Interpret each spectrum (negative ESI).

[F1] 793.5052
m/z: 60.9890 rel: 83
m/z: 60.9919 rel: 136
m/z: 166.1890 rel: 75
m/z: 214.2294 rel: 67
m/z: 279.2336 rel: 1000 annotation: C18H31O2-
m/z: 303.2331 rel: 401 annotation: C20H31O2-
m/z: 514.0004 rel: 73
m/z: 702.5332 rel: 95
m/z: 731.8986 rel: 72
Assignment: C44H74O10P-; most likely C44H75O10P as [M-H]-. No structure assigned. A better scan would help confirm this. (p = 0.85). It comes off at 7.8 min.

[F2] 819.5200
m/z: 60.7146 rel: 268
m/z: 63.3313 rel: 190
m/z: 217.0242 rel: 543
m/z: 254.4766 rel: 184
m/z: 279.2342 rel: 1000 annotation: C18H31O2-
m/z: 329.2484 rel: 588 annotation: C22H33O2-
Assignment: Best ion formula, uncertain: C46H76O10P-. It comes off at 7.9 min.

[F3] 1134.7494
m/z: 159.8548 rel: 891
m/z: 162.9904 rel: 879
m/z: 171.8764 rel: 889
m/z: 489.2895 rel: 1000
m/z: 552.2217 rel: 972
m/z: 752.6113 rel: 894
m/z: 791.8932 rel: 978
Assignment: Best ion formula, uncertain: C56H100N11O13-. Another ion of the same compound would help confirm this. Some main peaks are unassigned, so the spectrum may be mixed. It comes off at 8.0 min.

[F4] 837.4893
m/z: 60.9903 rel: 397
m/z: 60.9932 rel: 398 annotation: CHO3-
m/z: 61.9296 rel: 315
m/z: 279.2336 rel: 1000 annotation: C18H31O2-
m/z: 308.1011 rel: 340
Assignment: Best ion formula, uncertain: C43H75NaO12P-. It comes off at 8.0 min.

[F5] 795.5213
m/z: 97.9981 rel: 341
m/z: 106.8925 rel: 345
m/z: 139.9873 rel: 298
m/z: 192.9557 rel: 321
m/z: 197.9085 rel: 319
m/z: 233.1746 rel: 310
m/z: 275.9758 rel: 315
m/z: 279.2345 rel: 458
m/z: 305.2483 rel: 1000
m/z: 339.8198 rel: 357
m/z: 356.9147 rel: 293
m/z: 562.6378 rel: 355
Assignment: Composition C44H76O10P-; not identified further. A better scan would help confirm this. It comes off at 8.2 min.

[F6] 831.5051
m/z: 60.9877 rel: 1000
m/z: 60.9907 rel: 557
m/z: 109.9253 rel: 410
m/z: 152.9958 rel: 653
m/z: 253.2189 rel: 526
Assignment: Best ion formula, uncertain: C46H73NO10P-. The selected precursor is its M+1 isotope peak. It comes off at 8.3 min.

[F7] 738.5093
m/z: 60.9935 rel: 181 annotation: CHO3-
m/z: 78.9582 rel: 97
m/z: 253.2170 rel: 498
m/z: 277.2178 rel: 1000 annotation: C18H29O2-
m/z: 279.2332 rel: 118 annotation: C18H31O2-
Assignment: C41H73NO8P-; most likely C41H74NO8P as [M-H]-. No structure assigned. (p = 0.91). It comes off at 8.5 min.

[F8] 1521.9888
m/z: 127.2269 rel: 143
m/z: 140.4312 rel: 128
m/z: 253.2178 rel: 1000 annotation: C16H29O2-
m/z: 283.2437 rel: 401
m/z: 293.0698 rel: 131 annotation: C13H14N2O4P-
m/z: 327.2334 rel: 694
m/z: 332.0237 rel: 147
m/z: 589.9810 rel: 150
m/z: 607.6300 rel: 136
m/z: 710.7790 rel: 230
m/z: 750.4628 rel: 142
m/z: 760.5054 rel: 143
m/z: 844.6381 rel: 158
m/z: 844.8657 rel: 129
Assignment: Likely the lipid PE 38:7 (C43H72NO8P, [2M-H]-). Another ion of the same compound would help confirm this. (p = 0.71). It comes off at 8.8 min.

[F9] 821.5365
m/z: 60.9945 rel: 180
m/z: 71.9504 rel: 81
m/z: 190.8856 rel: 89
m/z: 247.9735 rel: 77
m/z: 281.2489 rel: 1000 annotation: C18H33O2-
m/z: 285.2590 rel: 94 annotation: C21H33-
m/z: 297.8308 rel: 79
m/z: 329.2091 rel: 87
m/z: 329.2471 rel: 408
m/z: 349.2888 rel: 78 annotation: C19H42O3P-
m/z: 382.6958 rel: 105
m/z: 433.8755 rel: 89
m/z: 457.4711 rel: 82
m/z: 702.8836 rel: 91
Assignment: Composition C46H78O10P-; not identified further. A better scan would help confirm this. (p = 0.98). It comes off at 8.9 min.

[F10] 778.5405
m/z: 59.0127 rel: 179
m/z: 60.9939 rel: 321 annotation: CHO3-
m/z: 64.0568 rel: 148
m/z: 211.9016 rel: 179
m/z: 267.2328 rel: 868 annotation: C17H31O2-
m/z: 298.0503 rel: 156 annotation: C12H13NO6P-
m/z: 303.2346 rel: 1000 annotation: C20H31O2-
m/z: 703.5030 rel: 172
Assignment: Best ion formula, uncertain: C44H77NO8P-. Another ion of the same compound would help confirm this. (p = 0.88). It comes off at 9.4 min.

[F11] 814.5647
m/z: 60.9962 rel: 75
m/z: 60.9994 rel: 36
m/z: 76.0760 rel: 36
m/z: 78.9578 rel: 52
m/z: 118.9290 rel: 36
m/z: 267.2326 rel: 378
m/z: 279.2327 rel: 1000 annotation: C18H31O2-
m/z: 302.1895 rel: 85 annotation: C15H29NO3P-
m/z: 329.2514 rel: 53
m/z: 520.1791 rel: 48
Assignment: C44H81NO10P-; most likely C43H80NO8P as [M+HCOO]-. No structure assigned. A better scan would help confirm this. (p = 0.85). It comes off at 9.5 min.

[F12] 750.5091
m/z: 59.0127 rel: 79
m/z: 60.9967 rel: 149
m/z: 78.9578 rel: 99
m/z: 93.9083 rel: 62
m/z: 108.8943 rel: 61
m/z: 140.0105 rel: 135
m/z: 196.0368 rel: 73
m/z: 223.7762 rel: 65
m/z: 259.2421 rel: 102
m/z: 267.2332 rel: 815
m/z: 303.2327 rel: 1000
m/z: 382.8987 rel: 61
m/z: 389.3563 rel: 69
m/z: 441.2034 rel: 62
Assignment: No formula scored well. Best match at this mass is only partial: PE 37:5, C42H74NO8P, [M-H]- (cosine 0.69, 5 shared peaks). It comes off at 9.5 min.

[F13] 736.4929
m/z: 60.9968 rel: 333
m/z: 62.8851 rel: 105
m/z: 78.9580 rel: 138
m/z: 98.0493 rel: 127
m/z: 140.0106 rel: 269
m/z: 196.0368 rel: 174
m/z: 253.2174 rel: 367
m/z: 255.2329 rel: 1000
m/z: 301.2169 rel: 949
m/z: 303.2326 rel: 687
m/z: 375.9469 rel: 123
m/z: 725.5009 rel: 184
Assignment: C41H71NO8P-; most likely C41H72NO8P as [M-H]-. No structure assigned. It comes off at 9.5 min.

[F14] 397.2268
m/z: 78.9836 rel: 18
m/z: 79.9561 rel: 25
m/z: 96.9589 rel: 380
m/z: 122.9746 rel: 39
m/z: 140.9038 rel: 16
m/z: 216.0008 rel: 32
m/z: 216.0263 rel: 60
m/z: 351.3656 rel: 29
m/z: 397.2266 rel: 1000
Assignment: Best ion formula, uncertain: C18H37O7S-. This spectrum alone may not be enough to confirm it. It comes off at 9.6 min.

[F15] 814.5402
m/z: 60.9972 rel: 314
m/z: 78.9579 rel: 159
m/z: 125.0525 rel: 132
m/z: 140.0110 rel: 171 annotation: C6H4O4-•
m/z: 196.0373 rel: 150 annotation: C3H12NNaO5P-
m/z: 268.9190 rel: 141
m/z: 283.2432 rel: 282 annotation: C21H31-
m/z: 307.2648 rel: 1000 annotation: C20H35O2-
m/z: 327.2339 rel: 517 annotation: C22H31O2-
m/z: 344.2108 rel: 135
m/z: 376.7203 rel: 145
m/z: 504.3102 rel: 171
m/z: 702.6177 rel: 137
Assignment: Best ion formula, uncertain: C45H78NNaO8P-. Another ion of the same compound would help confirm this. (p = 0.70). It comes off at 9.8 min.

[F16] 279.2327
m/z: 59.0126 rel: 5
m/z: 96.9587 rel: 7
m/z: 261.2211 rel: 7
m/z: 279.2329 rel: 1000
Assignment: Best ion formula, uncertain: C18H31O2-. Possibly formed in the source. It comes off at 9.9 min.

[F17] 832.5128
m/z: 61.0050 rel: 148
m/z: 77.0231 rel: 63
m/z: 78.9578 rel: 151
m/z: 140.0112 rel: 94
m/z: 281.2487 rel: 642 annotation: C18H33O2-
m/z: 285.1332 rel: 81 annotation: C12H22NaO6-
m/z: 303.2324 rel: 1000 annotation: C18H32NaO2-
m/z: 470.5311 rel: 69
m/z: 478.2864 rel: 75
m/z: 711.4987 rel: 161
Assignment: Likely the lipid PE 38:5 (C43H76NO8P, [M-H+HCOONa]-). Another ion of the same compound would help confirm this. (p = 0.87). It comes off at 10.0 min.

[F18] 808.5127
m/z: 60.9984 rel: 126
m/z: 78.9579 rel: 87
m/z: 204.2381 rel: 45
m/z: 249.1782 rel: 48
m/z: 279.2331 rel: 1000 annotation: C18H31O2-
m/z: 281.2492 rel: 431 annotation: C18H33O2-
m/z: 302.1926 rel: 70 annotation: C22H24N-
m/z: 376.2769 rel: 43
m/z: 378.1401 rel: 47
m/z: 586.8146 rel: 48
m/z: 644.7760 rel: 47
m/z: 653.5839 rel: 61
Assignment: Best ion formula, uncertain: C44H75NO10P-. (p = 0.73). It comes off at 10.1 min.

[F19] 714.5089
m/z: 61.0048 rel: 86
m/z: 78.9575 rel: 48
m/z: 122.0000 rel: 34
m/z: 186.0887 rel: 34
m/z: 190.0231 rel: 36
m/z: 196.0363 rel: 52
m/z: 199.0553 rel: 36
m/z: 255.2324 rel: 322
m/z: 279.2327 rel: 1000 annotation: C18H31O2-
m/z: 302.1855 rel: 99
m/z: 710.9792 rel: 53
Assignment: A weak lead: PE 34:2, C39H74NO8P, [M-H]-. A better scan would help confirm this. (p = 0.67). It comes off at 10.2 min.

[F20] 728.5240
m/z: 54.9906 rel: 35
m/z: 61.0080 rel: 63
m/z: 84.0897 rel: 33
m/z: 119.0267 rel: 32
m/z: 140.0102 rel: 42
m/z: 204.7665 rel: 33
m/z: 269.2480 rel: 404
m/z: 271.1185 rel: 36
m/z: 279.2330 rel: 1000 annotation: C18H31O2-
m/z: 477.8673 rel: 40
m/z: 483.8717 rel: 36
m/z: 712.7003 rel: 60
Assignment: Best ion formula, uncertain: C40H75NO8P-. This spectrum alone may not be enough to confirm it. (p = 0.83). It comes off at 10.5 min.

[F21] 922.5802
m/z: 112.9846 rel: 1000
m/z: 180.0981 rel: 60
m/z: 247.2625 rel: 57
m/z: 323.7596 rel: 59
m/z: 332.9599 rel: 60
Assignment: Best ion formula, uncertain: C48H86NNaO12P-. Another ion of the same compound would help confirm this. It comes off at 10.5 min.

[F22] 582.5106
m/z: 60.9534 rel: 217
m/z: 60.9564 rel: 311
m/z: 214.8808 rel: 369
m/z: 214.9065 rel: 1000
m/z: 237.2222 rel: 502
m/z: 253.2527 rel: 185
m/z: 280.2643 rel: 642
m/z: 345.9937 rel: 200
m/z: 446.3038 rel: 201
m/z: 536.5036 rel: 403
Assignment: Composition C35H68NO5-; not identified further. Another ion of the same compound would help confirm this. Some main peaks are unassigned, so the spectrum may be mixed. It comes off at 10.5 min.

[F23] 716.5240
m/z: 61.0063 rel: 47
m/z: 61.0095 rel: 31
m/z: 78.9578 rel: 306
m/z: 140.0105 rel: 73
m/z: 168.0427 rel: 151 annotation: C4H11NO4P-
m/z: 194.0347 rel: 36
m/z: 224.8625 rel: 36
m/z: 255.2329 rel: 498 annotation: C16H31O2-
m/z: 281.2487 rel: 1000 annotation: C18H33O2-
m/z: 302.1871 rel: 116
m/z: 390.0192 rel: 30
m/z: 452.2793 rel: 44 annotation: C21H43NO7P-
m/z: 712.5485 rel: 55
Assignment: A weak lead: PE 34:1, C39H76NO8P, [M-H]-. (p = 0.53). It comes off at 10.6 min.

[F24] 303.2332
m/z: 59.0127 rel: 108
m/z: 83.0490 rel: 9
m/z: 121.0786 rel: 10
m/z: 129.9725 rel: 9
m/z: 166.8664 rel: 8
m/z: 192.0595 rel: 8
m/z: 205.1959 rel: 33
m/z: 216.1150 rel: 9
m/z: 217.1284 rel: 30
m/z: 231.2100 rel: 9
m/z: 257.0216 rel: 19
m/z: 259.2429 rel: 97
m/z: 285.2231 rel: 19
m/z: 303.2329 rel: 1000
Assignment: Composition C20H31O2-; not identified further. Possibly formed in the source. It comes off at 10.7 min.

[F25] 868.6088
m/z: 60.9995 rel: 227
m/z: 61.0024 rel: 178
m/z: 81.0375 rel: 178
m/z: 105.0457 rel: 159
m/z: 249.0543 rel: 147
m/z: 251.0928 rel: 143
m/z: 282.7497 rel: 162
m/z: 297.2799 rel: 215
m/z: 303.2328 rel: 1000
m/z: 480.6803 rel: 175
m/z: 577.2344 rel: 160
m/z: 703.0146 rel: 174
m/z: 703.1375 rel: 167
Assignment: Best ion formula, uncertain: C48H87NO10P-. Some main peaks are unassigned, so the spectrum may be mixed. It comes off at 10.8 min.

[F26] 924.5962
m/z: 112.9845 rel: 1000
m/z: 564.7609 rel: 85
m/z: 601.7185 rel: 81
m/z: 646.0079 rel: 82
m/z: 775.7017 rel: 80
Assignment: Composition C48H88NNaO12P-; not identified further. Another ion of the same compound would help confirm this. It comes off at 10.8 min.

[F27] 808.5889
m/z: 61.0060 rel: 75
m/z: 78.9581 rel: 158
m/z: 146.9048 rel: 35
m/z: 168.0426 rel: 105 annotation: C8H8O4-•
m/z: 224.0692 rel: 78 annotation: C7H15NO5P-
m/z: 259.2439 rel: 102 annotation: C19H31-
m/z: 297.2798 rel: 852 annotation: C19H37O2-
m/z: 303.2329 rel: 1000 annotation: C20H31O2-
m/z: 515.9717 rel: 41
Assignment: Best ion formula, uncertain: C46H83NO8P-. Another ion of the same compound would help confirm this. (p = 0.79). It comes off at 10.8 min.

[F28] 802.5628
m/z: 60.9971 rel: 259
m/z: 82.0628 rel: 109
m/z: 255.2333 rel: 309 annotation: C16H31O2-
m/z: 279.2330 rel: 1000 annotation: C18H31O2-
m/z: 284.1058 rel: 119 annotation: C13H19NO4P-
m/z: 357.2788 rel: 156
m/z: 438.1305 rel: 131
m/z: 443.4692 rel: 103
m/z: 520.2629 rel: 120
Assignment: Composition C43H81NO10P-; not identified further. A better scan would help confirm this. (p = 0.92). It comes off at 11.0 min.

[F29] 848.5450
m/z: 61.0014 rel: 269
m/z: 68.0022 rel: 145
m/z: 76.9909 rel: 126
m/z: 109.9801 rel: 136
m/z: 110.9792 rel: 123
m/z: 213.0847 rel: 122
m/z: 297.2798 rel: 646 annotation: C19H37O2-
m/z: 302.1893 rel: 255 annotation: C15H29NO3P-
m/z: 303.2330 rel: 1000 annotation: C20H31O2-
m/z: 357.2816 rel: 247 annotation: C24H37O2-
m/z: 419.3683 rel: 134
m/z: 507.5577 rel: 136
m/z: 638.9958 rel: 141
Assignment: C47H79NO10P-; most likely C46H78NO8P as [M+HCOO]-. No structure assigned. (p = 0.73). It comes off at 11.0 min.

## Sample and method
Species: Mus musculus
Instrument: Thermo Q Exactive HF-X Orbitrap
This injection: method: reversed phase C18 lipidomics, positive/negative switching; genotype: wild type; strain: C57BL/6J; material: liver; extract: water/methanol/MTBE liquid-liquid partition; experimental factor(s): p53 +/+
Data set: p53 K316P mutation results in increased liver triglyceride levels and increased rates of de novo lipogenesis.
